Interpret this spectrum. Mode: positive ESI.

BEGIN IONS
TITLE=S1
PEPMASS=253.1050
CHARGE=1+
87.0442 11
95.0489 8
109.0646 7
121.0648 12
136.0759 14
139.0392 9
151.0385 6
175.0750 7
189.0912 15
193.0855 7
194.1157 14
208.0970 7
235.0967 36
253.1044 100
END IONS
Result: Composition C11H18NaO5+; not identified further. A better scan would help confirm this. RT = 86 s

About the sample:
Source: Homo sapiens
Acquired on: Q Exactive
Sample: time: day 4; material: oral cavity swab; method: C18 reverse phase, positive ESI, Q Exactive; extract: ethanol-water (9:1)
Keywords: SEED, untargeted metabolomics, fecal
Repository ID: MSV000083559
